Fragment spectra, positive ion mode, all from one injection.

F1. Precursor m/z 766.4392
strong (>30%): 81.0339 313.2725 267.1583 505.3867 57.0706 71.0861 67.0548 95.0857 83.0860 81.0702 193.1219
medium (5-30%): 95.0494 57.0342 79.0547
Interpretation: By mass alone: 95.0857 C7H11+, 95.0494 C6H7O+, 83.0860 C6H11+, 81.0702 C6H9+, 81.0339 C5H5O+, 79.0547 C6H7+. Energy setting: 27.5.

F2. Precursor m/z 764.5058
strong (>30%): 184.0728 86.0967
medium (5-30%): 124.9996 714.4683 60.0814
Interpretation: C39H75NO11P+; most likely C39H74NO11P as [M+H]+. No structure assigned. Estimated probability 0.78. Energy setting: 27.5.
Fragment ions: 60.0814 = C3H10N+ | 86.0967 = C5H12N+ | 124.9996 = C2H6O4P+ | 184.0728 = C5H15NO4P+ | 714.4683 = C38H69NO9P+ (CH6O2 lost)
Structure candidates for C39H74NO11P [M+H]+, most likely first: CCCCCCCOC(=O)CCCCCCC(=O)CCC(COP(=O)([O-])OCC[N+](C)(C)C)OC(=O)CCCCCCC(=O)OCCCCCCC (0.48) | not listed (0.52)

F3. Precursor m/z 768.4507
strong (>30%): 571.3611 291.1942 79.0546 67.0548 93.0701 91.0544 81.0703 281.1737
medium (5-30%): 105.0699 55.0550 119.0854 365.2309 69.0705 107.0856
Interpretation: C40H66NO13+; most likely C40H62O13 as [M+NH4]+. No structure assigned. Estimated probability 0.77. Energy setting: 27.5.
Fragment ions: 55.0550 = C4H7+ | 67.0548 = C5H7+ | 69.0705 = C5H9+ | 79.0546 = C6H7+ | 81.0703 = C6H9+ | 91.0544 = C7H7+ | 93.0701 = C7H9+ | 105.0699 = C8H9+ | 107.0856 = C8H11+ | 119.0854 = C9H11+ | 281.1737 = C16H25O4+ | 291.1942 = C18H27O3+ | 365.2309 = C21H33O5+ | 571.3611 = C34H51O7+ (C6H15NO6 lost)

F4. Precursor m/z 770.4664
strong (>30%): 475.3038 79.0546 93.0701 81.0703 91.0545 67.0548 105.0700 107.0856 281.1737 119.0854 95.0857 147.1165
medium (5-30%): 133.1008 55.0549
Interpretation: By mass alone: 147.1165 C11H15+, 133.1008 C10H13+, 119.0854 C9H11+, 107.0856 C8H11+, 105.0700 C8H9+, 95.0857 C7H11+, 93.0701 C7H9+, 91.0545 C7H7+, 81.0703 C6H9+, 79.0546 C6H7+. Commonly read as 91.0545 (benzyl or tropylium), though other structures fit. Energy setting: 27.5.

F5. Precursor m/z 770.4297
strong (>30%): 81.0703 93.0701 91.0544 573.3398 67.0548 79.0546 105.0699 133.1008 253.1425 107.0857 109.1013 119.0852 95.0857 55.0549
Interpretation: C39H64NO14+; most likely C39H60O14 as [M+NH4]+. No structure assigned. Estimated probability 0.77. Energy setting: 27.5.
Fragment ions: 55.0549 = C4H7+ | 67.0548 = C5H7+ | 79.0546 = C6H7+ | 81.0703 = C6H9+ | 91.0544 = C7H7+ | 93.0701 = C7H9+ | 95.0857 = C7H11+ | 105.0699 = C8H9+ | 107.0857 = C8H11+ | 109.1013 = C8H13+ | 119.0852 = C9H11+ | 133.1008 = C10H13+ | 253.1425 = C14H21O4+ | 573.3398 = C33H49O8+ (C6H15NO6 lost)

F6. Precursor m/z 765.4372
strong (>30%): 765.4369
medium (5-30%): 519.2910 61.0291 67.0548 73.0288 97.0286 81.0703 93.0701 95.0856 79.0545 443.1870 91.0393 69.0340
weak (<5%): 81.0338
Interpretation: C39H66NaO13+; most likely C39H66O13 as [M+Na]+. No structure assigned. Estimated probability 0.81. Energy setting: 27.5.
Fragment ions: 61.0291 = C2H5O2+ | 67.0548 = C5H7+ | 69.0340 = C4H5O+ | 73.0288 = C3H5O2+ | 79.0545 = C6H7+ | 81.0338 = C5H5O+ | 81.0703 = C6H9+ | 91.0393 = C3H7O3+ | 93.0701 = C7H9+ | 95.0856 = C7H11+ | 97.0286 = C5H5O2+ | 443.1870 = C19H32NaO10+ | 519.2910 = C27H44NaO8+ | 765.4369 = precursor

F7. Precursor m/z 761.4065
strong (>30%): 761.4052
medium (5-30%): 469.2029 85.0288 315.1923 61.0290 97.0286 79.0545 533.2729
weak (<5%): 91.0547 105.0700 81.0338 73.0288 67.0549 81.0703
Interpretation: Ion formula probably C39H62NaO13+. Estimated probability 0.56. Energy setting: 27.5.
Fragment ions: 61.0290 = C2H5O2+ | 67.0549 = C5H7+ | 73.0288 = C3H5O2+ | 79.0545 = C6H7+ | 81.0338 = C5H5O+ | 81.0703 = C6H9+ | 85.0288 = C4H5O2+ | 91.0547 = C7H7+ | 97.0286 = C5H5O2+ | 105.0700 = C8H9+ | 315.1923 = C18H28NaO3+ | 469.2029 = C21H34NaO10+ | 761.4052 = precursor

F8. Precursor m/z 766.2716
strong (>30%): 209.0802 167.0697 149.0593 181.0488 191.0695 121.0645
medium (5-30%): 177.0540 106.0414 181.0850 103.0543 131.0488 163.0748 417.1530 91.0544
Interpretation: By mass alone: 121.0645 C8H9O+, 103.0543 C8H7+, 91.0544 C7H7+. Energy setting: 27.5.

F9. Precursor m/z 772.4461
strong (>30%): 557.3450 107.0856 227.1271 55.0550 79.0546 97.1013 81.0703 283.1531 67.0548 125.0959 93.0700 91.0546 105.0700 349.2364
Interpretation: By mass alone: 125.0959 C8H13O+, 107.0856 C8H11+, 105.0700 C8H9+, 97.1013 C7H13+, 93.0700 C7H9+, 91.0546 C7H7+, 81.0703 C6H9+, 79.0546 C6H7+. Commonly read as 91.0546 (benzyl or tropylium), though other structures fit. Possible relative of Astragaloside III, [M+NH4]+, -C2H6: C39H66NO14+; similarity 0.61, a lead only. Energy setting: 27.5.

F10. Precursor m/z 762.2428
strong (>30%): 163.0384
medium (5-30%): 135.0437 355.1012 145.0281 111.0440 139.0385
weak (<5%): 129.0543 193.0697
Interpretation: C32H44NO20+; most likely C32H40O20 as [M+NH4]+. No structure assigned. Estimated probability 0.81. Energy setting: 27.5.
Fragment ions: 111.0440 = C6H7O2+ | 129.0543 = C6H9O3+ | 135.0437 = C8H7O2+ | 139.0385 = C7H7O3+ | 145.0281 = C9H5O2+ | 163.0384 = C9H7O3+ | 193.0697 = C7H13O6+ | 355.1012 = C16H19O9+

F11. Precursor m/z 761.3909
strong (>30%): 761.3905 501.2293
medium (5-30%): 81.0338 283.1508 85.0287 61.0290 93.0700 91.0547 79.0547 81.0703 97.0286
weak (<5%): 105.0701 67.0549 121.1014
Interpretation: C35H62NaO16+; most likely C35H62O16 as [M+Na]+. No structure assigned. Estimated probability 0.75. Energy setting: 27.5.
Fragment ions: 61.0290 = C2H5O2+ | 67.0549 = C5H7+ | 79.0547 = C6H7+ | 81.0338 = C5H5O+ | 81.0703 = C6H9+ | 85.0287 = C4H5O2+ | 91.0547 = C7H7+ | 93.0700 = C7H9+ | 97.0286 = C5H5O2+ | 105.0701 = C8H9+ | 121.1014 = C9H13+ | 283.1508 = C13H24NaO5+ | 501.2293 = C22H38NaO11+ | 761.3905 = precursor

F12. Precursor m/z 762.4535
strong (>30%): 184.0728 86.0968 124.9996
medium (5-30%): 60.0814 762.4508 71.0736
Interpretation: Ion formula probably C38H69NO12P+. Class: Glycerophospholipids. Estimated probability 0.83. Energy setting: 27.5.
Fragment ions: 60.0814 = C3H10N+ | 86.0968 = C5H12N+ | 124.9996 = C2H6O4P+ | 184.0728 = C5H15NO4P+ | 762.4508 = precursor

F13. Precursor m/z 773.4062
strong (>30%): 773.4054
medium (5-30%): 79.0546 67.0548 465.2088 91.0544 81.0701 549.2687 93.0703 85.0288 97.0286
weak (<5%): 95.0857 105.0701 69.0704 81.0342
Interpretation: By mass alone: 105.0701 C8H9+, 97.0286 C5H5O2+, 95.0857 C7H11+, 93.0703 C7H9+, 91.0544 C7H7+, 85.0288 C4H5O2+, 81.0701 C6H9+, 79.0546 C6H7+. Commonly read as 91.0544 (benzyl or tropylium), though other structures fit. Energy setting: 27.5.

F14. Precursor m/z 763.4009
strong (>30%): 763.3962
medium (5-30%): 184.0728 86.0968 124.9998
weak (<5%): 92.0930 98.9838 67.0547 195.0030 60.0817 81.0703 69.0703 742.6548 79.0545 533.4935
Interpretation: By mass alone: 86.0968 C5H12N+, 81.0703 C6H9+, 79.0545 C6H7+, 69.0703 C5H9+, 67.0547 C5H7+. Energy setting: 27.5.

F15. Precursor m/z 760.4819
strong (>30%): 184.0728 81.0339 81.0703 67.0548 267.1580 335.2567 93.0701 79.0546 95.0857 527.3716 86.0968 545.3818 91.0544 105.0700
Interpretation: By mass alone: 105.0700 C8H9+, 95.0857 C7H11+, 93.0701 C7H9+, 91.0544 C7H7+, 86.0968 C5H12N+, 81.0703 C6H9+, 81.0339 C5H5O+, 79.0546 C6H7+. Commonly read as 91.0544 (benzyl or tropylium), though other structures fit. Energy setting: 27.5.

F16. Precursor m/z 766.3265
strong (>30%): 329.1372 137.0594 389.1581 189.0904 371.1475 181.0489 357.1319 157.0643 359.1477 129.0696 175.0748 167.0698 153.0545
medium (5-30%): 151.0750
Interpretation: By mass alone: 153.0545 C8H9O3+, 129.0696 C10H9+. Energy setting: 27.5.

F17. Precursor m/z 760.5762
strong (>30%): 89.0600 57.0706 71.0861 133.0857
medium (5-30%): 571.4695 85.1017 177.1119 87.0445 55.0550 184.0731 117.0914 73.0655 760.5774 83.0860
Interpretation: Tentatively CCCCCCCCCCCCCCOCCOCCOCCOCCOCCOCCOCCOCCOCCOCCOCCOCCO or a related isomer (C38H78O13, [M+NH4]+). Class: Organooxygen compounds. Estimated probability 0.51. Energy setting: 27.5.
Fragment ions: 55.0550 = C4H7+ | 57.0706 = C4H9+ | 71.0861 = C5H11+ | 73.0655 = C4H9O+ | 83.0860 = C6H11+ | 85.1017 = C6H13+ | 87.0445 = C4H7O2+ | 89.0600 = C4H9O2+ | 117.0914 = C6H13O2+ | 133.0857 = C6H13O3+ | 177.1119 = C8H17O4+ | 184.0731 = C9H12O4+• | 760.5774 = precursor
Structure candidates for C38H78O13 [M+NH4]+, most likely first: CCCCCCCCCCCCCCOCCOCCOCCOCCOCCOCCOCCOCCOCCOCCOCCOCCO (0.51) | not listed (0.49)

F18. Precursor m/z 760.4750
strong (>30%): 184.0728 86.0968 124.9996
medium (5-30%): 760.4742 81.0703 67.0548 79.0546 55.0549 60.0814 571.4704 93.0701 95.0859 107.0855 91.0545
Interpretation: By mass alone: 107.0855 C8H11+, 95.0859 C7H11+, 93.0701 C7H9+, 91.0545 C7H7+, 86.0968 C5H12N+, 81.0703 C6H9+, 79.0546 C6H7+. Energy setting: 27.5.

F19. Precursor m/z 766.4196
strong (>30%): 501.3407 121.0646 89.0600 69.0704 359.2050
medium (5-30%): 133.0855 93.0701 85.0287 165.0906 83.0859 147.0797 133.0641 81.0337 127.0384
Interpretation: By mass alone: 133.0855 C6H13O3+, 121.0646 C8H9O+, 93.0701 C7H9+, 89.0600 C4H9O2+, 85.0287 C4H5O2+, 83.0859 C6H11+, 81.0337 C5H5O+. Commonly read as 133.0855 (polyethylene glycol unit), 89.0600 (polyethylene glycol unit), though other structures fit. Energy setting: 27.5.

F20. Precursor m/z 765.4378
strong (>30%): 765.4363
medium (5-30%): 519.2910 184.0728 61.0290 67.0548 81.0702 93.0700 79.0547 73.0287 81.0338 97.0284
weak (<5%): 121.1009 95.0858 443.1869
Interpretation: By mass alone: 121.1009 C9H13+, 97.0284 C5H5O2+, 95.0858 C7H11+, 93.0700 C7H9+, 81.0702 C6H9+, 81.0338 C5H5O+, 79.0547 C6H7+, 73.0287 C3H5O2+. Energy setting: 27.5.

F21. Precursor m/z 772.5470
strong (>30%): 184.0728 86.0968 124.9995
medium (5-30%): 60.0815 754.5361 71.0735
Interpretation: Probably PC 34:3;O, C42H78NO9P, as [M+H]+. Estimated probability 0.86. Energy setting: 27.5.
Fragment ions: 60.0815 = C3H10N+ | 86.0968 = C5H12N+ | 124.9995 = C2H6O4P+ | 184.0728 = C5H15NO4P+ | 754.5361 = C42H77NO8P+ (H2O lost)

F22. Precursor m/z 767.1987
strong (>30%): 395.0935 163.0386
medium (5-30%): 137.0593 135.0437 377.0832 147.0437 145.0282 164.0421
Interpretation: Ion formula probably C32H40NaO20+. Estimated probability 0.82. Energy setting: 27.5.
Fragment ions: 135.0437 = C8H7O2+ | 137.0593 = C8H9O2+ | 145.0282 = C9H5O2+ | 147.0437 = C9H7O2+ | 163.0386 = C9H7O3+ | 377.0832 = C16H18NaO9+ | 395.0935 = C16H20NaO10+

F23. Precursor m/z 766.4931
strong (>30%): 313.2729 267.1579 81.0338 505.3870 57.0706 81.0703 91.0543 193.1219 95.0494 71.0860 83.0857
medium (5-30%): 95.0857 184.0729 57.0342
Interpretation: Ion formula probably C38H72NO14+. Estimated probability 0.68. Energy setting: 27.5.
Fragment ions: 57.0342 = C3H5O+ | 57.0706 = C4H9+ | 71.0860 = C5H11+ | 81.0338 = C5H5O+ | 81.0703 = C6H9+ | 83.0857 = C6H11+ | 91.0543 = C7H7+ | 95.0494 = C6H7O+ | 95.0857 = C7H11+ | 184.0729 = C9H12O4+• | 193.1219 = C12H17O2+ | 267.1579 = C15H23O4+ | 313.2729 = C19H37O3+

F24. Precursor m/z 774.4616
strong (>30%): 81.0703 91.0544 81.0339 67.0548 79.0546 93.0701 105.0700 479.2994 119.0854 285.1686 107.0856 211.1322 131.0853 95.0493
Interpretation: C39H68NO14+; most likely C39H64O14 as [M+NH4]+. No structure assigned. Estimated probability 0.81. Energy setting: 27.5.
Fragment ions: 67.0548 = C5H7+ | 79.0546 = C6H7+ | 81.0339 = C5H5O+ | 81.0703 = C6H9+ | 91.0544 = C7H7+ | 93.0701 = C7H9+ | 95.0493 = C6H7O+ | 105.0700 = C8H9+ | 107.0856 = C8H11+ | 119.0854 = C9H11+ | 131.0853 = C10H11+ | 211.1322 = C12H19O3+ | 285.1686 = C15H25O5+ | 479.2994 = C27H43O7+

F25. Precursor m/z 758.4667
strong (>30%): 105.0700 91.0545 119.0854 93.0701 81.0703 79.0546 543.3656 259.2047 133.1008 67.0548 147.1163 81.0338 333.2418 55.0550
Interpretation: C39H68NO13+; most likely C39H64O13 as [M+NH4]+. No structure assigned. Estimated probability 0.81. Energy setting: 27.5.
Fragment ions: 55.0550 = C4H7+ | 67.0548 = C5H7+ | 79.0546 = C6H7+ | 81.0338 = C5H5O+ | 81.0703 = C6H9+ | 91.0545 = C7H7+ | 93.0701 = C7H9+ | 105.0700 = C8H9+ | 119.0854 = C9H11+ | 133.1008 = C10H13+ | 147.1163 = C11H15+ | 259.2047 = C18H27O+ | 333.2418 = C21H33O3+

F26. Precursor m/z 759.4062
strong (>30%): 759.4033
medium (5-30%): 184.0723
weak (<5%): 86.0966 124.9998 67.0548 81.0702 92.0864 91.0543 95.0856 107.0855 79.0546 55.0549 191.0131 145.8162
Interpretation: By mass alone: 107.0855 C8H11+, 95.0856 C7H11+, 91.0543 C7H7+, 86.0966 C5H12N+, 81.0702 C6H9+, 79.0546 C6H7+. Energy setting: 27.5.

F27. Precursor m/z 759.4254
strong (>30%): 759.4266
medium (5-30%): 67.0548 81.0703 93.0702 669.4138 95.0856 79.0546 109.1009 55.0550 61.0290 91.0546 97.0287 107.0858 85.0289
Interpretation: By mass alone: 109.1009 C8H13+, 107.0858 C8H11+, 97.0287 C5H5O2+, 95.0856 C7H11+, 93.0702 C7H9+, 91.0546 C7H7+, 85.0289 C4H5O2+, 81.0703 C6H9+, 79.0546 C6H7+. Commonly read as 91.0546 (benzyl or tropylium), though other structures fit. Energy setting: 27.5.

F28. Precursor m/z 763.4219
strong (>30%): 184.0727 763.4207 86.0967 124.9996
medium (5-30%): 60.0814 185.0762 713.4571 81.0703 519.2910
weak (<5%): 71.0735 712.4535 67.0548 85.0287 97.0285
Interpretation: By mass alone: 86.0967 C5H12N+, 81.0703 C6H9+. Energy setting: 27.5.

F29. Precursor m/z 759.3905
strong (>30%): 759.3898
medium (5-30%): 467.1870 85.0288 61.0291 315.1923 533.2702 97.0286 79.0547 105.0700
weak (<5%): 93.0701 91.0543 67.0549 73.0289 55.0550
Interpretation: By mass alone: 105.0700 C8H9+, 97.0286 C5H5O2+, 93.0701 C7H9+, 91.0543 C7H7+, 85.0288 C4H5O2+, 79.0547 C6H7+, 73.0289 C3H5O2+. Commonly read as 91.0543 (benzyl or tropylium), though other structures fit. Energy setting: 27.5.

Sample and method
Organism listed for the study: Nerium oleander
Instrument: Q Exactive
Study: Reference metabolome of Nerium oleander, several tissues, redundant spectra removed
